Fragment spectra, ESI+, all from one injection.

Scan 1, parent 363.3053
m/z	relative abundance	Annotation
363.3052	1000	precursor
348.2819	28
307.2431	19	C23H31+ (loss of C4H8)
251.1800	57	C19H23+
250.1719	62	C19H22+•
249.1632	14
237.1634	44	C18H21+
235.1493	29	C18H19+
226.9520	50
223.1483	137	C17H19+
211.1481	54	C16H19+
209.1323	136	C16H17+
197.1321	65	C15H17+
195.1171	117	C15H15+
185.1334	13
183.1165	73	C14H15+
181.1002	19
171.1167	37	C13H15+
169.1022	12
158.9643	227
157.1013	380	C12H13+
155.0858	73	C12H11+
137.1325	16	C10H17+
123.1167	16	C9H15+
109.1013	35	C8H13+
107.0856	12
97.1012	17	C7H13+
95.0856	43	C7H11+
90.9767	350
83.0858	36	C6H11+
81.0701	35	C6H9+
What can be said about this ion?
Ion formula probably C27H39+. RT = 402 s

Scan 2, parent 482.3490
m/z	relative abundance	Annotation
447.3087	214
363.2909	309	C23H39O3+
289.2532	279	C20H33O+
271.2429	215	C20H31+
226.2579	32
205.1948	53	C15H25+
201.1631	45	C15H21+
191.1801	101	C14H23+
177.1642	45	C13H21+
175.1486	41	C13H19+
173.1317	55	C13H17+
163.1489	45	C12H19+
159.1181	35
145.1018	32
141.0548	457	C7H9O3+
135.1169	92	C10H15+
133.1009	44	C10H13+
131.0854	48	C10H11+
129.0545	44	C6H9O3+
123.1171	49	C9H15+
121.1016	159	C9H13+
117.0697	38
109.1012	122	C8H13+
107.0855	124	C8H11+
105.0701	65	C8H9+
103.0392	95	C4H7O3+
97.1012	36
95.0856	179	C7H11+
93.0700	165	C7H9+
91.0547	42	C7H7+
90.9770	44
87.0443	128	C4H7O2+
85.0286	1000	C4H5O2+
83.0857	51	C6H11+
81.0700	182	C6H9+
79.0543	86	C6H7+
Annotation?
Ion formula probably C27H48NO6+. RT = 419 s

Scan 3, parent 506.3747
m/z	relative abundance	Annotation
506.3808	41
478.4484	50
478.3795	1000	C31H48N3O+ (loss of CO)
461.3533	452	C31H45N2O+ (loss of CH3NO)
433.6955	23
421.3113	24
419.3436	251	C29H43N2+ (loss of C3H5NO2)
407.3465	31
403.2992	24
402.2992	29
390.2906	40	C26H36N3+
365.2952	28
284.1018	20
270.1608	29
268.1944	24
267.1872	37
256.1576	23
255.1859	29
253.1341	23
243.1495	24
241.1332	32
225.1399	25
215.1538	37
213.1385	32
203.1553	26
203.1177	27
202.1463	33
199.1232	41	C13H15N2+
198.1354	19
171.0920	51	C11H11N2+
161.1065	25
123.1175	20
95.0857	28
81.0701	47	C6H9+
What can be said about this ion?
Ion formula probably C32H48N3O2+. RT = 427 s

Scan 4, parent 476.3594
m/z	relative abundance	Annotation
441.3215	1000	C25H45O6+ (loss of H2O + NH3)
313.2740	635	C19H37O3+
239.2375	59	C16H31O+
203.0918	230	C9H15O5+
185.0807	331	C9H13O4+
168.8120	41
147.0653	104	C6H11O4+
132.9841	33
129.0546	204	C6H9O3+
111.0442	361	C6H7O2+
109.1011	89	C8H13+
101.0598	245	C5H9O2+
95.0857	130	C7H11+
89.1117	31
85.1015	71	C6H13+
83.0857	99	C6H11+
83.0495	66	C5H7O+
81.0701	105	C6H9+
What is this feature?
Ion formula probably C25H50NO7+. RT = 430 s

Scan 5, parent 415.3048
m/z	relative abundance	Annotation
415.3008	129
397.2952	209	C23H41O5+ (loss of H2O)
383.3387	42
374.3029	35
313.2746	487	C19H37O3+
288.9222	44
278.8933	57
226.0386	33
220.9341	64
141.0549	399	C7H9O3+
129.0545	42	C6H9O3+
123.1166	38
109.1011	57	C8H13+
103.0394	35
97.1017	62	C7H13+
95.0857	128	C7H11+
91.9039	32
90.9770	111
89.0600	38
87.0441	93	C4H7O2+
85.1015	73	C6H13+
85.0286	1000	C4H5O2+
83.9058	33
83.0856	86	C6H11+
81.0701	67	C6H9+
80.9480	92
Identity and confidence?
Ion formula probably C23H43O6+. RT = 430 s

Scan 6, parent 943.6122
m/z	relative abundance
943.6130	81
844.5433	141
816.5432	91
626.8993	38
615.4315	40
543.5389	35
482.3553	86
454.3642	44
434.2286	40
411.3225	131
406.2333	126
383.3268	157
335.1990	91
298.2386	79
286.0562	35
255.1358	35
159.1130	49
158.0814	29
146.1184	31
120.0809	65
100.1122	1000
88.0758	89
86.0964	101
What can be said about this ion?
Low-mass fragments fit 120.0809 C8H10N+, 100.1122 C6H14N+, 88.0758 C4H10NO+, 86.0964 C5H12N+. No formula scored well. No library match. RT = 437 s

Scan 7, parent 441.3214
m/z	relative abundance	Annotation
441.3170	37	precursor
423.3630	39
423.3122	243	C25H43O5+ (loss of H2O)
400.3169	34
339.2899	424	C21H39O3+
265.2506	33
158.9645	25
149.1326	33
147.1160	26
141.0547	432	C7H9O3+
137.1341	23
135.1168	51	C10H15+
129.0549	40
123.1167	31
121.1014	70	C9H13+
111.0806	28
109.1013	85	C8H13+
107.0861	33
103.0389	106	C4H7O3+
97.1014	65	C7H13+
95.0856	127	C7H11+
93.0699	42	C7H9+
90.9767	75
87.0442	79	C4H7O2+
85.0286	1000	C4H5O2+
83.0856	58	C6H11+
81.0701	84	C6H9+
What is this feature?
Ion formula probably C25H45O6+. RT = 443 s

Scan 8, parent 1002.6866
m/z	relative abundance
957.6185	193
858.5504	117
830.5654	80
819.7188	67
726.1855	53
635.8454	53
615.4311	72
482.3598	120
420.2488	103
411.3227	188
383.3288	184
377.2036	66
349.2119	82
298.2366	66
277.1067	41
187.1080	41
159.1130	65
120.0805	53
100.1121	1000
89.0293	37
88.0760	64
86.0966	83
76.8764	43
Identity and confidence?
Low-mass fragments fit 159.1130 C7H15N2O2+, 120.0805 C8H10N+, 100.1121 C6H14N+, 88.0760 C4H10NO+, 86.0966 C5H12N+. No formula scored well. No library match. RT = 455 s

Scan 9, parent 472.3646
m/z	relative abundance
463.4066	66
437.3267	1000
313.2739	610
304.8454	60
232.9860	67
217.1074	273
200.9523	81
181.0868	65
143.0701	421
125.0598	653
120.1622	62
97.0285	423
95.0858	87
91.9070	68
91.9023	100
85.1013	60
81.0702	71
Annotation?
Precursor loses H2O + NH3 to 437.3267. Formula candidates: C26H50NO6+, score 0.59. Under C26H50NO6+: peaks explained: 437.3267 C26H45O5+, 313.2739 C19H37O3+, 217.1074 C10H17O5+, 181.0868 C10H13O3+, 143.0701 C7H11O3+, 125.0598 C7H9O2+, 97.0285 C5H5O2+, 95.0858 C7H11+, 85.1013 C6H13+, 81.0702 C6H9+. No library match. RT = 456 s

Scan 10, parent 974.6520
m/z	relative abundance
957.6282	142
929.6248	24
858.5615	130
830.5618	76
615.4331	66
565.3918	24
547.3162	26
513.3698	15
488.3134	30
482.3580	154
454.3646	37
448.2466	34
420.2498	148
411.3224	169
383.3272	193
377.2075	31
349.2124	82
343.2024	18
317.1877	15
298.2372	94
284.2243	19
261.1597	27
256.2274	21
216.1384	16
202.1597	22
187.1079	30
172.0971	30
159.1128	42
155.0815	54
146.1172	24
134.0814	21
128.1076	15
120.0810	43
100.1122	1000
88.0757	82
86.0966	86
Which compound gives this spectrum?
Precursor loses NH3 to 957.6282. Low-mass fragments fit 155.0815 C7H11N2O2+, 100.1122 C6H14N+, 88.0757 C4H10NO+, 86.0966 C5H12N+. No formula scored well. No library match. RT = 456 s

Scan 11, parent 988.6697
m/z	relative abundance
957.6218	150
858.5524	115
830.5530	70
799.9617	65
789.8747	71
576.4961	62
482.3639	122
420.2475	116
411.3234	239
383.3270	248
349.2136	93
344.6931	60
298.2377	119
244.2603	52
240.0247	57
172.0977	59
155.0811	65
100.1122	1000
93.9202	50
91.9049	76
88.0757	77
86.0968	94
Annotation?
Low-mass fragments fit 172.0977 C8H14NO3+, 100.1122 C6H14N+, 88.0757 C4H10NO+, 86.0968 C5H12N+. No formula scored well. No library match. RT = 457 s

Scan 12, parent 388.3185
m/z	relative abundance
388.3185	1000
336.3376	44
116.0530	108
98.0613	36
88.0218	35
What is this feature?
Ion formula probably C23H43NNaO2+. This ion alone may not settle the call. RT = 465 s

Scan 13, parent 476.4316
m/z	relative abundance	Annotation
441.3941	1000	C27H53O4+ (loss of H2O + NH3)
423.3848	110	C27H51O3+ (loss of 2 H2O + NH3)
349.3467	199	C24H45O+
331.3366	94	C24H43+
258.8701	26
239.2189	24
221.0020	24
191.1790	56	C14H23+
177.1635	54	C13H21+
163.1482	69	C12H19+
157.1227	37
153.1279	53	C10H17O+
149.1330	99	C11H17+
139.1117	29
137.1327	30
135.1170	98	C10H15+
125.0962	45	C8H13O+
123.1169	41	C9H15+
121.1012	61	C9H13+
111.1170	56	C8H15+
111.0805	52	C7H11O+
109.1013	101	C8H13+
107.0857	40
97.1013	131	C7H13+
97.0648	46	C6H9O+
95.0858	136	C7H11+
95.0523	20
93.0703	28
85.1013	118	C6H13+
83.0857	156	C6H11+
81.0702	118	C6H9+
79.0476	21
Best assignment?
Probably MG 24:0;O, C27H54O5, as [M+NH4]+. RT = 476 s

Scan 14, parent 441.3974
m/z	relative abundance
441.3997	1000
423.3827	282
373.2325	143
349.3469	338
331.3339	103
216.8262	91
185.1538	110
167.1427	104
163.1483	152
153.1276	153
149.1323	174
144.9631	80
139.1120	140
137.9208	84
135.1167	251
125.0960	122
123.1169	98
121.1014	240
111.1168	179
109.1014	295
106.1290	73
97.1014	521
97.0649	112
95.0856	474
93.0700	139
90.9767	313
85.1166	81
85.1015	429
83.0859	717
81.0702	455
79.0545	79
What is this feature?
Low-mass fragments fit 163.1483 C12H19+, 153.1276 C10H17O+, 149.1323 C11H17+, 139.1120 C9H15O+, 135.1167 C10H15+, 125.0960 C8H13O+, 123.1169 C9H15+, 121.1014 C9H13+, 111.1168 C8H15+, 109.1014 C8H13+, 97.1014 C7H13+, 97.0649 C6H9O+, 95.0856 C7H11+, 93.0700 C7H9+, 85.1015 C6H13+, 83.0859 C6H11+, 81.0702 C6H9+, 79.0545 C6H7+. No formula scored well. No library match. RT = 477 s

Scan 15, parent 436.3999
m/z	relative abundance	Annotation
436.3940	49
419.3737	425	C24H51O5+ (loss of NH3)
347.7894	34
317.3747	32
281.0259	39
239.8223	36
195.1228	295	C8H19O5+
185.9552	30
177.1124	80
151.0970	49	C6H15O4+
133.0860	332
126.9224	32
107.0706	77	C4H11O3+
99.1167	39
97.1014	47	C7H13+
89.0598	1000
85.1013	175	C6H13+
83.0858	29
82.9703	31
Which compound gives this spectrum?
[M+NH4]+ of C24H50O5; probably 2-[2-[2-(2-hexadecoxyethoxy)ethoxy]ethoxy]ethanol, CCCCCCCCCCCCCCCCOCCOCCOCCOCCO or a near isomer. RT = 491 s.
Candidates for C24H50O5 [M+NH4]+, with the chance of each: 72% 2-[2-[2-(2-hexadecoxyethoxy)ethoxy]ethoxy]ethanol, CCCCCCCCCCCCCCCCOCCOCCOCCOCCO; 28% none of these

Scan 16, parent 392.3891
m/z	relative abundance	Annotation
392.3865	272	precursor
375.3632	874	C26H47O+ (loss of NH3)
357.3517	416	C26H45+ (loss of H2O + NH3)
282.2806	80	C18H36NO+
193.1960	70	C14H25+
175.1484	170	C13H19+
161.1327	175	C12H17+
151.1484	75	C11H19+
150.0265	110
149.1326	115	C11H17+
149.0238	224
147.1171	193	C11H15+
137.1326	181	C10H17+
137.0960	91	C9H13O+
135.1169	277	C10H15+
133.1010	185	C10H13+
125.1328	96	C9H17+
123.1167	339	C9H15+
121.1012	357	C9H13+
119.0858	118	C9H11+
114.0918	81	C6H12NO+
111.1170	271	C8H15+
111.0804	116	C7H11O+
109.1012	615	C8H13+
107.0855	193	C8H11+
105.0702	103	C8H9+
100.0757	147	C5H10NO+
97.1014	620	C7H13+
97.0650	79	C6H9O+
95.0857	1000	C7H11+
93.0701	154	C7H9+
91.0542	89	C7H7+
85.1012	119	C6H13+
83.0858	628	C6H11+
81.0701	951	C6H9+
79.0545	190	C6H7+
Best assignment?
A weak lead: FA 26:2 amide, C26H49NO, [M+H]+. RT = 492 s

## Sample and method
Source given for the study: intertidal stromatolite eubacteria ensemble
Mass spectrometer: Q Exactive
Preparation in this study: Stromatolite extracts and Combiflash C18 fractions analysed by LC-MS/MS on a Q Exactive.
Setting: intertidal pool
Dataset: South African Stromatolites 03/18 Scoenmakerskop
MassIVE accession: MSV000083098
